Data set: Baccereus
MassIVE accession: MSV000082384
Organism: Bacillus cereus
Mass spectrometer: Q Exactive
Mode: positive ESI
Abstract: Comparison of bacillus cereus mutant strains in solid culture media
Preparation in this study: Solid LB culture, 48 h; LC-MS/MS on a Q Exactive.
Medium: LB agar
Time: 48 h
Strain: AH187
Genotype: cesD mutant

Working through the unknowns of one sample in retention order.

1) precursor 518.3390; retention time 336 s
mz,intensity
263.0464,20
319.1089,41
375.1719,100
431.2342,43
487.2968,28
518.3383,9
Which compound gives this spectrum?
Losses from the precursor: CH5N to 487.2968. Formula candidates: C30H49NO4P+ 0.40.

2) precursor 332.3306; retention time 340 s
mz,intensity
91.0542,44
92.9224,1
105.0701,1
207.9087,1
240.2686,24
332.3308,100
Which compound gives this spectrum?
[M]+ of C23H42N; a weak lead is Benzyl-dimethyl-tetradecylammonium, CCCCCCCCCCCCCC[N+](C)(C)Cc1ccccc1 or something close to it. Class: Benzene and substituted derivatives.
Candidates, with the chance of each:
Benzyl-dimethyl-tetradecylammonium, CCCCCCCCCCCCCC[N+](C)(C)Cc1ccccc1 as [M]+, p=0.60
Piptamine(antibiotic), CCCCCCCCCCCCCCCN(C)Cc1ccccc1 as [M+H]+, p=0.04
N-benzylhexadecan-1-amine, CCCCCCCCCCCCCCCCNCc1ccccc1 as [M+H]+, p=0.04
something else, p=0.32
Peak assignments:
91.0542 = C7H7+
240.2686 = C16H34N+
332.3308 = C23H42N+ precursor

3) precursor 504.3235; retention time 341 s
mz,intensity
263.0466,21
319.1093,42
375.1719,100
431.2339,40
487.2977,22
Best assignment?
Tentatively CC(C)(C)c1cc2c(c(C(C)(C)C)c1)OP(=O)(O)Oc1c(cc(C(C)(C)C)cc1C(C)(C)C)C2 (C29H43O4P, [M+NH4]+).
Candidates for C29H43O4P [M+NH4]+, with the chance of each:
CC(C)(C)c1cc2c(c(C(C)(C)C)c1)OP(=O)(O)Oc1c(cc(C(C)(C)C)cc1C(C)(C)C)C2, p=0.63
something else, p=0.37
Peak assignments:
263.0466 = C13H12O4P+
319.1093 = C17H20O4P+
375.1719 = C21H28O4P+
431.2339 = C25H36O4P+
487.2977 = C29H44O4P+

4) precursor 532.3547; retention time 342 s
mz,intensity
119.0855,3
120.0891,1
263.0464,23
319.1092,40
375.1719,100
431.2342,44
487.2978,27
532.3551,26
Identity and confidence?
Losses from the precursor: C2H7N to 487.2978. Formula candidates: C31H51NO4P+ 0.44.

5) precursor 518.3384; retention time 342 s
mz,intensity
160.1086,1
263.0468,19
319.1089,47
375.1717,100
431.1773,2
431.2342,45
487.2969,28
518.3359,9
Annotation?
Losses from the precursor: CH5N to 487.2969. Formula candidates: C30H49NO4P+ 0.21.

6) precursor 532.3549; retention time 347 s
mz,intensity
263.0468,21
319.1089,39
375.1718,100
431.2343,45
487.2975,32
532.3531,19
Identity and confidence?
Losses from the precursor: C2H7N to 487.2975. Formula candidates: C31H51NO4P+ 0.39.

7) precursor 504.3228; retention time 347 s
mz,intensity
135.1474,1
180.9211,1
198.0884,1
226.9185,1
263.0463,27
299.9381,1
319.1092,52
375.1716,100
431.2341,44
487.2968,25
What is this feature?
Tentatively CC(C)(C)c1cc2c(c(C(C)(C)C)c1)OP(=O)(O)Oc1c(cc(C(C)(C)C)cc1C(C)(C)C)C2 (C29H43O4P, [M+NH4]+).
Candidates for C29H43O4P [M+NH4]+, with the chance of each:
CC(C)(C)c1cc2c(c(C(C)(C)C)c1)OP(=O)(O)Oc1c(cc(C(C)(C)C)cc1C(C)(C)C)C2, p=0.63
something else, p=0.37
Peak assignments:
263.0463 = C13H12O4P+
319.1092 = C17H20O4P+
375.1716 = C21H28O4P+
431.2341 = C25H36O4P+
487.2968 = C29H44O4P+

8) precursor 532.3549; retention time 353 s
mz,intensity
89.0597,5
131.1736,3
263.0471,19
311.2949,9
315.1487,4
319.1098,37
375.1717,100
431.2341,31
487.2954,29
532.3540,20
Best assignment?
Losses from the precursor: C2H7N to 487.2954. Formula candidates: C31H51NO4P+ 0.34.

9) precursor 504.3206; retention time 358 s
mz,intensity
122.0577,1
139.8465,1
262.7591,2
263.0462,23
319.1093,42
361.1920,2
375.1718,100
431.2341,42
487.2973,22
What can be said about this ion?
Tentatively CC(C)(C)c1cc2c(c(C(C)(C)C)c1)OP(=O)(O)Oc1c(cc(C(C)(C)C)cc1C(C)(C)C)C2 (C29H43O4P, [M+NH4]+).
Candidates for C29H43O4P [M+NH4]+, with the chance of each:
CC(C)(C)c1cc2c(c(C(C)(C)C)c1)OP(=O)(O)Oc1c(cc(C(C)(C)C)cc1C(C)(C)C)C2, p=0.63
something else, p=0.37
Peak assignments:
263.0462 = C13H12O4P+
319.1093 = C17H20O4P+
375.1718 = C21H28O4P+
431.2341 = C25H36O4P+
487.2973 = C29H44O4P+

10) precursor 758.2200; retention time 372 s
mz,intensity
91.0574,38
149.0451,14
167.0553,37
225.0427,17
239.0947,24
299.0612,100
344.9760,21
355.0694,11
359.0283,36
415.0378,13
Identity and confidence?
Reads as siloxane background ion.

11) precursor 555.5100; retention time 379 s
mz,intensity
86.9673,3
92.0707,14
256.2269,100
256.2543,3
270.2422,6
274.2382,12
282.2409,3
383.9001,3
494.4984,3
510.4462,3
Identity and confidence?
Best ion formula, uncertain: C33H67N2O4+. This scan alone may not settle the call.
Peak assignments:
92.0707 = C3H10NO2+
256.2269 = C15H30NO2+
270.2422 = C16H32NO2+
274.2382 = C15H32NO3+

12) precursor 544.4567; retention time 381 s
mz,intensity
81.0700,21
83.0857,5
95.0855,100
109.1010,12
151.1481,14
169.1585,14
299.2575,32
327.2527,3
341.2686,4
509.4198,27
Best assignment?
Best ion formula, uncertain: C31H62NO6+.
Peak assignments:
81.0700 = C6H9+
83.0857 = C6H11+
95.0855 = C7H11+
109.1010 = C8H13+
151.1481 = C11H19+
169.1585 = C11H21O+
299.2575 = C18H35O3+
509.4198 = C31H57O5+

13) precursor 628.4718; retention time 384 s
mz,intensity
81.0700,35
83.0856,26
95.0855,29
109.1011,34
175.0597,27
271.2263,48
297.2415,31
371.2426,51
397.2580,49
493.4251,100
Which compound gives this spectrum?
By mass alone: 109.1011 C8H13+, 95.0855 C7H11+, 83.0856 C6H11+, 81.0700 C6H9+. Formula candidates: C35H67NO6P+ 0.09.

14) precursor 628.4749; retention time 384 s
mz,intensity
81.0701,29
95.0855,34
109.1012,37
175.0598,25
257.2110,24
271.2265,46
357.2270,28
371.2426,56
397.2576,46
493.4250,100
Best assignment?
Ion C35H66NO8+, likely [M+NH4]+ of C35H62O8; structure open.
Peak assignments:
81.0701 = C6H9+
95.0855 = C7H11+
109.1012 = C8H13+
175.0598 = C7H11O5+
257.2110 = C15H29O3+
271.2265 = C16H31O3+
357.2270 = C19H33O6+
371.2426 = C20H35O6+
397.2576 = C22H37O6+
493.4250 = C31H57O4+

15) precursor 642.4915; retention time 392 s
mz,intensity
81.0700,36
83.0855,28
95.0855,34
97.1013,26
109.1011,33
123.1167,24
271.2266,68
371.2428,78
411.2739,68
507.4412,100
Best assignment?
Ion C36H68NO8+, likely [M+NH4]+ of C36H64O8; structure open. Class: Glycerolipids.
Peak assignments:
81.0700 = C6H9+
83.0855 = C6H11+
95.0855 = C7H11+
97.1013 = C7H13+
109.1011 = C8H13+
123.1167 = C9H15+
271.2266 = C16H31O3+
371.2428 = C20H35O6+
411.2739 = C23H39O6+
507.4412 = C32H59O4+

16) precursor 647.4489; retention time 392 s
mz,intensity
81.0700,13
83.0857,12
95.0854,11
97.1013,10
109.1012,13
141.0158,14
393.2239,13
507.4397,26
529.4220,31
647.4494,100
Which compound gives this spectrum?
Best ion formula, uncertain: C36H64NaO8+.
Peak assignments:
81.0700 = C6H9+
83.0857 = C6H11+
95.0854 = C7H11+
97.1013 = C7H13+
109.1012 = C8H13+
141.0158 = C4H6NaO4+
393.2239 = C20H34NaO6+
529.4220 = C32H58NaO4+
647.4494 = C36H64NaO8+ precursor

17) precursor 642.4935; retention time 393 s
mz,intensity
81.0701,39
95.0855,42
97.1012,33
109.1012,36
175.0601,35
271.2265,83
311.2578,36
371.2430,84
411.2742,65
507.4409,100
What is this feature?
Ion C36H68NO8+, likely [M+NH4]+ of C36H64O8; structure open.
Peak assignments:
81.0701 = C6H9+
95.0855 = C7H11+
97.1012 = C7H13+
109.1012 = C8H13+
175.0601 = C7H11O5+
271.2265 = C16H31O3+
311.2578 = C19H35O3+
371.2430 = C20H35O6+
411.2742 = C23H39O6+
507.4409 = C32H59O4+

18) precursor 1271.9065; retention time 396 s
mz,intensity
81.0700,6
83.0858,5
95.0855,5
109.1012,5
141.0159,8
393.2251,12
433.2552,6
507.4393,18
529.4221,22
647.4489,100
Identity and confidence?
Ion formula C72H128NaO16+; adduct and structure open. This ion alone may not settle the call. Some main peaks are unassigned, so the spectrum may be mixed.

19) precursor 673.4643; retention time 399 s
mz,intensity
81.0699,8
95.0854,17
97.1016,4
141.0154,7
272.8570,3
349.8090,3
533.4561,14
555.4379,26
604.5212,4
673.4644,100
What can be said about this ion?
Best ion formula, uncertain: C38H66NaO8+.
Candidates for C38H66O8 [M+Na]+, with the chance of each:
CCCCCCCCCCC(O)C1CCC(C2CCC(C3CCC(CCCCCCCC4CC(CC(C)=O)C(=O)O4)O3)OCO2)O1, p=0.12
something else, p=0.88
Peak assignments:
81.0699 = C6H9+
95.0854 = C7H11+
97.1016 = C7H13+
141.0154 = C4H6NaO4+
533.4561 = C34H61O4+
673.4644 = C38H66NaO8+ precursor

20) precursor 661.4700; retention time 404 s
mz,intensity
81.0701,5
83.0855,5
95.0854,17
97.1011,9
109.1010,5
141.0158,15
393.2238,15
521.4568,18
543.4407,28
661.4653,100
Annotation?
By mass alone: 109.1010 C8H13+, 97.1011 C7H13+, 95.0854 C7H11+, 83.0855 C6H11+, 81.0701 C6H9+.

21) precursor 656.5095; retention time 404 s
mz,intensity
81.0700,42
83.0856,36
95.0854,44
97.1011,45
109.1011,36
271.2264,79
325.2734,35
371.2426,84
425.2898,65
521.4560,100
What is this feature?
Best ion formula, uncertain: C37H70NO8+.
Peak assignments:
81.0700 = C6H9+
83.0856 = C6H11+
95.0854 = C7H11+
97.1011 = C7H13+
109.1011 = C8H13+
271.2264 = C16H31O3+
325.2734 = C20H37O3+
371.2426 = C20H35O6+
425.2898 = C24H41O6+
521.4560 = C33H61O4+

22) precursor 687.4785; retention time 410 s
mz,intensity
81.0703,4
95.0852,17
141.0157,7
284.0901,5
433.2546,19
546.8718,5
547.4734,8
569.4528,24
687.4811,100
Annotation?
Best ion formula, uncertain: C39H68NaO8+.
Peak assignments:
81.0703 = C6H9+
95.0852 = C7H11+
141.0157 = C4H6NaO4+
284.0901 = C13H16O7+•
433.2546 = C23H38NaO6+
547.4734 = C35H63O4+
569.4528 = C35H62NaO4+
687.4811 = C39H68NaO8+ precursor

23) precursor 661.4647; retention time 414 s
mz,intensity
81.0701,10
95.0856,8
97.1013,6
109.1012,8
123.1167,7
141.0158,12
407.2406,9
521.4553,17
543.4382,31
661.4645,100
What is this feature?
Best ion formula, uncertain: C37H66NaO8+.
Peak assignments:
81.0701 = C6H9+
95.0856 = C7H11+
97.1013 = C7H13+
109.1012 = C8H13+
123.1167 = C9H15+
141.0158 = C4H6NaO4+
407.2406 = C21H36NaO6+
661.4645 = C37H66NaO8+ precursor

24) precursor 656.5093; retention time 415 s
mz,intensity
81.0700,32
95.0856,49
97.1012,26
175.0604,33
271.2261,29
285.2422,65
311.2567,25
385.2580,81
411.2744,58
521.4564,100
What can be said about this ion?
Ion C37H70NO8+, likely [M+NH4]+ of C37H66O8; structure open.
Peak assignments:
81.0700 = C6H9+
95.0856 = C7H11+
97.1012 = C7H13+
175.0604 = C7H11O5+
271.2261 = C16H31O3+
285.2422 = C17H33O3+
311.2567 = C19H35O3+
385.2580 = C21H37O6+
411.2744 = C23H39O6+
521.4564 = C33H61O4+

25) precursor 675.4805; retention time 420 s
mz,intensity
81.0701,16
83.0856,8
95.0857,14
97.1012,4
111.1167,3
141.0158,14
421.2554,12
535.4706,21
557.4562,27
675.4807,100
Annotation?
Best ion formula, uncertain: C38H68NaO8+.
Peak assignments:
81.0701 = C6H9+
83.0856 = C6H11+
95.0857 = C7H11+
97.1012 = C7H13+
111.1167 = C8H15+
141.0158 = C4H6NaO4+
421.2554 = C22H38NaO6+
557.4562 = C36H61O4+
675.4807 = C38H68NaO8+ precursor

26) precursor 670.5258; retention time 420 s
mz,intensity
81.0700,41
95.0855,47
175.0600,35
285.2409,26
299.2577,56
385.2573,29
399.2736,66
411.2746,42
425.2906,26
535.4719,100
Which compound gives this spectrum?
Ion C38H72NO8+, likely [M+NH4]+ of C38H68O8; structure open.
Peak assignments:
81.0700 = C6H9+
95.0855 = C7H11+
175.0600 = C7H11O5+
299.2577 = C18H35O3+
385.2573 = C21H37O6+
399.2736 = C22H39O6+
411.2746 = C23H39O6+
425.2906 = C24H41O6+
535.4719 = C34H63O4+

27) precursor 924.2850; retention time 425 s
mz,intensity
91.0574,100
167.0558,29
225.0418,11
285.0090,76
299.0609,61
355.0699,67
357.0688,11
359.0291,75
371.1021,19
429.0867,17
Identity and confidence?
Reads as siloxane background ion.

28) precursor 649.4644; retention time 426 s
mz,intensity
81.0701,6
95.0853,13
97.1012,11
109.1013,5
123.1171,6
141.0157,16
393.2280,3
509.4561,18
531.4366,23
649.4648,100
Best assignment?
Best ion formula, uncertain: C36H66NaO8+.
Peak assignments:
81.0701 = C6H9+
95.0853 = C7H11+
97.1012 = C7H13+
109.1013 = C8H13+
123.1171 = C9H15+
141.0157 = C4H6NaO4+
509.4561 = C32H61O4+
531.4366 = C32H60NaO4+
649.4648 = C36H66NaO8+ precursor

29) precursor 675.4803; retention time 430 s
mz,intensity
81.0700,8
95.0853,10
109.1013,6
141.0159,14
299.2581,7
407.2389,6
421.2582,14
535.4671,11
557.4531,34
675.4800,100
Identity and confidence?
Best ion formula, uncertain: C38H68NaO8+.
Peak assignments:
81.0700 = C6H9+
95.0853 = C7H11+
109.1013 = C8H13+
141.0159 = C4H6NaO4+
299.2581 = C18H35O3+
407.2389 = C21H36NaO6+
421.2582 = C24H37O6+
535.4671 = C32H64NaO4+
557.4531 = C34H62NaO4+
675.4800 = C38H68NaO8+ precursor

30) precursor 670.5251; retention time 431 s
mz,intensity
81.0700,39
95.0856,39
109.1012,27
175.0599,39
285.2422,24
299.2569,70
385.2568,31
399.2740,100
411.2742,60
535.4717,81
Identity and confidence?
Ion C38H72NO8+, likely [M+NH4]+ of C38H68O8; structure open. Class: Glycerolipids.
Peak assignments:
81.0700 = C6H9+
95.0856 = C7H11+
109.1012 = C8H13+
175.0599 = C7H11O5+
285.2422 = C17H33O3+
299.2569 = C18H35O3+
385.2568 = C21H37O6+
399.2740 = C22H39O6+
411.2742 = C23H39O6+
535.4717 = C34H63O4+

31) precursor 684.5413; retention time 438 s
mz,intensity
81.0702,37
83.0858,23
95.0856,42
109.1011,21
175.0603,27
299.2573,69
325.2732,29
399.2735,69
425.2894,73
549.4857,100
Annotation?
Best ion formula, uncertain: C39H74NO8+.
Peak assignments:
81.0702 = C6H9+
83.0858 = C6H11+
95.0856 = C7H11+
109.1011 = C8H13+
175.0603 = C7H11O5+
299.2573 = C18H35O3+
325.2732 = C20H37O3+
399.2735 = C22H39O6+
425.2894 = C24H41O6+
549.4857 = C35H65O4+

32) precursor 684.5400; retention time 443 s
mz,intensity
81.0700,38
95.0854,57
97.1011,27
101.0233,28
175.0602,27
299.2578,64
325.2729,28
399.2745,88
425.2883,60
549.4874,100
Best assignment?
Best ion formula, uncertain: C39H74NO8+.
Peak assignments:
81.0700 = C6H9+
95.0854 = C7H11+
97.1011 = C7H13+
101.0233 = C4H5O3+
175.0602 = C7H11O5+
299.2578 = C18H35O3+
325.2729 = C20H37O3+
399.2745 = C22H39O6+
425.2883 = C24H41O6+
549.4874 = C35H65O4+

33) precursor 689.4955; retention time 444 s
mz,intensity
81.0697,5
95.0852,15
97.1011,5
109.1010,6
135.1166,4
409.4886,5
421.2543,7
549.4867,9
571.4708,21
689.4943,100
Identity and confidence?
Best ion formula, uncertain: C39H70NaO8+.
Peak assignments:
81.0697 = C6H9+
95.0852 = C7H11+
97.1011 = C7H13+
109.1010 = C8H13+
135.1166 = C10H15+
421.2543 = C22H38NaO6+
689.4943 = C39H70NaO8+ precursor

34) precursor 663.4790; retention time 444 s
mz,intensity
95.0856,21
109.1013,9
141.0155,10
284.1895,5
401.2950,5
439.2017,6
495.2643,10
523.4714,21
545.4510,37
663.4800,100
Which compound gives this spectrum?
Ion formula C37H68NaO8+; adduct and structure open.
Peak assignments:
95.0856 = C7H11+
109.1013 = C8H13+
141.0155 = C4H6NaO4+
663.4800 = C37H68NaO8+ precursor
